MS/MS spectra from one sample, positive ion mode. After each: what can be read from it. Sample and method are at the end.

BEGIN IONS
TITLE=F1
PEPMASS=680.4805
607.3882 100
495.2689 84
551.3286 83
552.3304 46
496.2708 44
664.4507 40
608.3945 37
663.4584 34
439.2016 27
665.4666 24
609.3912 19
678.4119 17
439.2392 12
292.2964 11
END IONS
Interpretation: Ion formula probably C42H67NO4P+. RT = 769 s.
Fragment ions: 439.2016 = C26H32O4P+; 439.2392 = C27H36O3P+; 495.2689 = C30H40O4P+; 551.3286 = C34H48O4P+; 607.3882 = C38H56O4P+ loss of C4H11N; 663.4584 = C42H64O4P+ loss of NH3; 664.4507 = C41H63NO4P+ loss of CH4

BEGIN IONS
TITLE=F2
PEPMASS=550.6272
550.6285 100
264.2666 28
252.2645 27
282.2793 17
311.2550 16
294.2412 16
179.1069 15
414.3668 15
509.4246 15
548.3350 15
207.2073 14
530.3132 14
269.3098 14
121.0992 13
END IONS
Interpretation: Ion formula probably C38H80N+. Some main peaks are unassigned, so the spectrum may be mixed. RT = 713 s

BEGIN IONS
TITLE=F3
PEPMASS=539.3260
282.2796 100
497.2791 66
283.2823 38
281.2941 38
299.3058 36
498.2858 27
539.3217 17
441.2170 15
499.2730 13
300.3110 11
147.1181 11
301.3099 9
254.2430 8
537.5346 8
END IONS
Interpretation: Ion formula probably C31H49NaO4P+. Another ion of the same compound would help confirm this. Some main peaks are unassigned, so the spectrum may be mixed. RT = 621 s

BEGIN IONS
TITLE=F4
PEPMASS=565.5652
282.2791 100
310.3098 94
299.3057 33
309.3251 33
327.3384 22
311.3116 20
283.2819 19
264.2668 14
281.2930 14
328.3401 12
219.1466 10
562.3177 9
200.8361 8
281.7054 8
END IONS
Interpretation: Tentatively N-[2-(hexadecanoylamino)ethyl]octadecanamide, CCCCCCCCCCCCCCCCCC(=O)NCCNC(=O)CCCCCCCCCCCCCCC or a related isomer (C36H72N2O2, [M+H]+). RT = 649 s.
Candidates for C36H72N2O2 [M+H]+, with the chance of each: 70% N-[2-(hexadecanoylamino)ethyl]octadecanamide, CCCCCCCCCCCCCCCCCC(=O)NCCNC(=O)CCCCCCCCCCCCCCC; 30% none of these
Fragment ions: 264.2668 = C18H34N+; 281.2930 = C18H37N2+; 282.2791 = C18H36NO+; 299.3057 = C18H39N2O+; 309.3251 = C20H41N2+; 310.3098 = C20H40NO+; 327.3384 = C20H43N2O+

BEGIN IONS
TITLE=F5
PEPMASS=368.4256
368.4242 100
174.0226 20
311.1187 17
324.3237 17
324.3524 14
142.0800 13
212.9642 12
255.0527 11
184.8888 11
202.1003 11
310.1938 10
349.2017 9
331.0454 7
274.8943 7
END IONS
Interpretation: Ion formula probably C25H54N+. A better scan would help confirm this. Some main peaks are unassigned, so the spectrum may be mixed. RT = 689 s

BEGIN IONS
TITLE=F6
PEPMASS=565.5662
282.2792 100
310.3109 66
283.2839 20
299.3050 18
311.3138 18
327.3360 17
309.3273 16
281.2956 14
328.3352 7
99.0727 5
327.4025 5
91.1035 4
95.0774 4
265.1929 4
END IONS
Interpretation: [M+H]+ of C36H72N2O2; probably N-[2-(hexadecanoylamino)ethyl]octadecanamide, CCCCCCCCCCCCCCCCCC(=O)NCCNC(=O)CCCCCCCCCCCCCCC or a near isomer. RT = 610 s.
Candidates for C36H72N2O2 [M+H]+, with the chance of each: 71% N-[2-(hexadecanoylamino)ethyl]octadecanamide, CCCCCCCCCCCCCCCCCC(=O)NCCNC(=O)CCCCCCCCCCCCCCC; 29% none of these
Fragment ions: 281.2956 = C18H37N2+; 282.2792 = C18H36NO+; 299.3050 = C18H39N2O+; 309.3273 = C20H41N2+; 310.3109 = C20H40NO+; 327.3360 = C20H43N2O+

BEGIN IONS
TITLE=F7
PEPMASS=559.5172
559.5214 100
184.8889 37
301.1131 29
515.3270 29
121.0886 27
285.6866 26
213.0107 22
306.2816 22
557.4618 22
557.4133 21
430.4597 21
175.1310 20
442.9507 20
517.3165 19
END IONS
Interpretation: The ion is C34H68N2NaO2+. Another ion of the same compound would help confirm this. RT = 665 s

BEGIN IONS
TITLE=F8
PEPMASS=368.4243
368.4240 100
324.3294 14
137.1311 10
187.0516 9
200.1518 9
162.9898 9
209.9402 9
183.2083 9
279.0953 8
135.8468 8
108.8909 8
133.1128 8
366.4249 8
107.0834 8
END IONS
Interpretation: Ion formula probably C25H54N+. A better scan would help confirm this. RT = 732 s

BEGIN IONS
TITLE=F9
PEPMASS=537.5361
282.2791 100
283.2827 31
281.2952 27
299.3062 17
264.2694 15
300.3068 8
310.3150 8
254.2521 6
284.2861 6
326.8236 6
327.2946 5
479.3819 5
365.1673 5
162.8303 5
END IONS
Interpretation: Ion C34H69N2O2+, likely [M+H]+ of C34H68N2O2; structure open. RT = 658 s.
Candidates for C34H68N2O2 [M+H]+, with the chance of each: 29% N-[2-(hexadecanoylamino)ethyl]hexadecanamide, CCCCCCCCCCCCCCCC(=O)NCCNC(=O)CCCCCCCCCCCCCCC; 4% 2-hexyl-N-[2-(2-hexyldecanoylamino)ethyl]decanamide, CCCCCCCCC(CCCCCC)C(=O)NCCNC(=O)C(CCCCCC)CCCCCCCC; 67% none of these
Fragment ions: 264.2694 = C18H34N+; 281.2952 = C18H37N2+; 282.2791 = C18H36NO+; 299.3062 = C18H39N2O+

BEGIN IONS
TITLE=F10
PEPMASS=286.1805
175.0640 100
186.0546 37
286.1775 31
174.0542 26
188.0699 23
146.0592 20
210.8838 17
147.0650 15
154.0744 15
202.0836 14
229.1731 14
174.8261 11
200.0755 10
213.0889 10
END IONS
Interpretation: Ion C18H24NO2+, likely [M+H]+ of C18H23NO2; structure open. A better scan would help confirm this. RT = 661 s.
Fragment ions: 146.0592 = C9H8NO+; 174.0542 = C10H8NO2+; 186.0546 = C11H8NO2+; 188.0699 = C11H10NO2+ loss of C7H14; 286.1775 = precursor

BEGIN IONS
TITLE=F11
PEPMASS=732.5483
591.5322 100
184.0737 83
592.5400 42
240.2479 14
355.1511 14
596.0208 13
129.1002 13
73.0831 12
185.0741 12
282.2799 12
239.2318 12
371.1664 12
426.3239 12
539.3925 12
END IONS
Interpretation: Ion formula probably C40H79NO8P+. RT = 801 s.
Fragment ions: 184.0737 = C5H15NO4P+; 282.2799 = C18H36NO+; 426.3239 = C24H44NO5+; 591.5322 = C38H71O4+; 592.5400 = C34H75NO4P+

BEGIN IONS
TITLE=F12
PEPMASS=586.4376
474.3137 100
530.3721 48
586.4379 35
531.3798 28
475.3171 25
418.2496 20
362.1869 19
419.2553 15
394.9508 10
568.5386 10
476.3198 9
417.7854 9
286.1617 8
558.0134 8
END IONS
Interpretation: Ion formula probably C38H56N3O2+. A better scan would help confirm this. RT = 703 s.
Fragment ions: 362.1869 = C22H24N3O2+; 418.2496 = C26H32N3O2+; 474.3137 = C30H40N3O2+; 530.3721 = C34H48N3O2+ loss of C4H8; 586.4379 = precursor

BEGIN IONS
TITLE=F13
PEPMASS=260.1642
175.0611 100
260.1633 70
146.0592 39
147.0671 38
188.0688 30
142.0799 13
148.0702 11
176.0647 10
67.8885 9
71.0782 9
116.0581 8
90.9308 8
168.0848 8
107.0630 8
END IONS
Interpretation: The ion is C16H22NO2+. A better scan would help confirm this. RT = 648 s

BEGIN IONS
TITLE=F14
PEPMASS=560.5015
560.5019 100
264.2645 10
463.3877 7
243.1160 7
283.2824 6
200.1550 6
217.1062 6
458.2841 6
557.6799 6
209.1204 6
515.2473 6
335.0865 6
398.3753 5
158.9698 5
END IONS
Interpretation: The ion is C34H67NNaO3+. Another ion of the same compound would help confirm this. RT = 752 s

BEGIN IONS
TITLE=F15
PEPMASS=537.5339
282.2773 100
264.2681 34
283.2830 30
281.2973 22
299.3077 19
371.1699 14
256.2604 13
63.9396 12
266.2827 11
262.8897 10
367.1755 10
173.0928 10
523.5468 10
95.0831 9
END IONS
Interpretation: Ion formula probably C34H69N2O2+. RT = 606 s.
Candidates for C34H68N2O2 [M+H]+, with the chance of each: 20% N-[2-(hexadecanoylamino)ethyl]hexadecanamide, CCCCCCCCCCCCCCCC(=O)NCCNC(=O)CCCCCCCCCCCCCCC; 4% 2-hexyl-N-[2-(2-hexyldecanoylamino)ethyl]decanamide, CCCCCCCCC(CCCCCC)C(=O)NCCNC(=O)C(CCCCCC)CCCCCCCC; 76% none of these
Fragment ions: 264.2681 = C18H34N+; 266.2827 = C18H36N+; 281.2973 = C18H37N2+; 282.2773 = C18H36NO+; 299.3077 = C18H39N2O+

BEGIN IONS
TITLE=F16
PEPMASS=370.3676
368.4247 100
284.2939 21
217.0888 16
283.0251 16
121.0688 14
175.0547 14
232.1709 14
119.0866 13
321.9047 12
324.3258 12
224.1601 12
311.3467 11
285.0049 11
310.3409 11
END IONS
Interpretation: Neutral losses: C2H6O to 324.3258. Small ions: 119.0866 C9H11+. Formula: undetermined. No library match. RT = 619 s

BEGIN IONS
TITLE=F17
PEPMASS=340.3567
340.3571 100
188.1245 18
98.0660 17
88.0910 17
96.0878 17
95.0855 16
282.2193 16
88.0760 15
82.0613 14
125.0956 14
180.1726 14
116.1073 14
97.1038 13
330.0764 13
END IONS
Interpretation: Ion formula probably C22H46NO+. A better scan would help confirm this. RT = 638 s

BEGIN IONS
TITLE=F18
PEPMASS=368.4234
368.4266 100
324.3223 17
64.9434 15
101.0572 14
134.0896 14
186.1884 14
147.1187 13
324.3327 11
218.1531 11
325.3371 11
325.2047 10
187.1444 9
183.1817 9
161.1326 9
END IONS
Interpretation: Ion formula probably C25H54N+. A better scan would help confirm this. Some main peaks are unassigned, so the spectrum may be mixed. RT = 649 s

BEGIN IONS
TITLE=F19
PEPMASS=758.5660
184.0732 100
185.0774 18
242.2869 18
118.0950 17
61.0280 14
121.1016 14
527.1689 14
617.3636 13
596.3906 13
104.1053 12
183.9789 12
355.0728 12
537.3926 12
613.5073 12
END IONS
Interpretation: Likely the lipid PC 34:2 (C42H80NO8P, [M+H]+). RT = 764 s.
Fragment ions: 61.0280 = C2H5O2+; 121.1016 = C9H13+; 184.0732 = C5H15NO4P+; 537.3926 = C28H58O7P+

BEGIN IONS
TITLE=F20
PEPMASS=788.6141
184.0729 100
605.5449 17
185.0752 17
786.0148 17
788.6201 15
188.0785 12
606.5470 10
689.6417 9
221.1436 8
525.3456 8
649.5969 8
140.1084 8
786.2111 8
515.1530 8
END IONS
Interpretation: Ion C44H87NO8P+, likely [M+H]+ of C44H86NO8P; structure open. RT = 624 s.
Fragment ions: 184.0729 = C5H15NO4P+; 606.5470 = C38H72NO4+; 788.6201 = precursor

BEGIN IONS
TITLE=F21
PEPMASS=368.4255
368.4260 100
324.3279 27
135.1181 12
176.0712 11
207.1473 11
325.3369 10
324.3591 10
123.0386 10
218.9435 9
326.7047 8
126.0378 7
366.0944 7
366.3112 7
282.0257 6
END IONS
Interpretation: Ion formula probably C25H54N+. RT = 766 s

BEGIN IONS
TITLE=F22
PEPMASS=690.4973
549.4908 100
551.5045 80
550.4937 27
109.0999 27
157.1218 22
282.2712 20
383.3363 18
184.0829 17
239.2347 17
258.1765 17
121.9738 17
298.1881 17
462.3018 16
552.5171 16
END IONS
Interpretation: Ion formula probably C33H72NO13+. The call may need more than this one scan. RT = 610 s

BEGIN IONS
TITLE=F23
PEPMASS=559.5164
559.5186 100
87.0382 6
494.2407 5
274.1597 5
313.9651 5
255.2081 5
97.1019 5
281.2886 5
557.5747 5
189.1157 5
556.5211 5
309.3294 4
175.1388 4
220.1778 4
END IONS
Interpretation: The ion is C34H68N2NaO2+. Another ion of the same compound would help confirm this. RT = 630 s

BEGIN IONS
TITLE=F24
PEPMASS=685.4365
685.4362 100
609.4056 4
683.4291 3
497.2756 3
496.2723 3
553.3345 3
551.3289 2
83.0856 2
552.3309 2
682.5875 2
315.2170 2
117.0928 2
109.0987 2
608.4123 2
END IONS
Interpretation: Ion formula probably C42H63NaO4P+. Another ion of the same compound would help confirm this. RT = 769 s

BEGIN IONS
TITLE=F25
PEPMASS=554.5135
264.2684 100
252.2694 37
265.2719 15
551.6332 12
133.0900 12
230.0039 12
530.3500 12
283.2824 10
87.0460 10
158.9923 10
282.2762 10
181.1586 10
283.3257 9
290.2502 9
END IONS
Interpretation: Likely the lipid Cer 34:1;O3 (C34H67NO4, [M+H]+). RT = 707 s.
Fragment ions: 181.1586 = C12H21O+; 252.2694 = C17H34N+; 264.2684 = C18H34N+; 290.2502 = C19H32NO+

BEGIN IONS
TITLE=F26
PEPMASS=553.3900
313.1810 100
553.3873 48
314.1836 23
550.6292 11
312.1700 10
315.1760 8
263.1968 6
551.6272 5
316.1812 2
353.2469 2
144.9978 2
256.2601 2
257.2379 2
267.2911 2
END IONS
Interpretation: Ion formula probably C30H58NaO5S+. RT = 653 s.
Candidates for C30H58O5S [M+Na]+, with the chance of each: 35% Didodecyl 3,3'-sulphinylbispropionate, CCCCCCCCCCCCOC(=O)CC[S+]([O-])CCC(=O)OCCCCCCCCCCCC; 65% none of these
Fragment ions: 263.1968 = C15H28NaO2+; 553.3873 = precursor

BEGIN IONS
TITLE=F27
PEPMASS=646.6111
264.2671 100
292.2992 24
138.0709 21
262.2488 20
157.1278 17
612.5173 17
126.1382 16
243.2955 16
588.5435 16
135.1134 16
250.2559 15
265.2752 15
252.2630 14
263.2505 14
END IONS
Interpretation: Ion C42H80NO3+, likely [M+H]+ of C42H79NO3; structure open. Some main peaks are unassigned, so the spectrum may be mixed. RT = 669 s

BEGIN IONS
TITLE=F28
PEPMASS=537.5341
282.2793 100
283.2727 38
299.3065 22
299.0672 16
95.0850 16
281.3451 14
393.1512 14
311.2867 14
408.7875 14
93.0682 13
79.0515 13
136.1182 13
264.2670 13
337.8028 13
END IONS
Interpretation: Ion formula probably C34H69N2O2+. Some main peaks are unassigned, so the spectrum may be mixed. RT = 692 s

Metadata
Source given for the study: Homo sapiens
Mass spectrometer: maXis
Preparation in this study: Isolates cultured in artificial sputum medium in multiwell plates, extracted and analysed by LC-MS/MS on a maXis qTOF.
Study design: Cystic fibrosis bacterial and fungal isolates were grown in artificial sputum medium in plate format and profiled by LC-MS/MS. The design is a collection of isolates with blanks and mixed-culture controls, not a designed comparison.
Material: culture
Medium: artificial sputum medium
Data set: CF Strains ASM Media
Keywords: Cystic Fibrosis, isolates, pathogen
MassIVE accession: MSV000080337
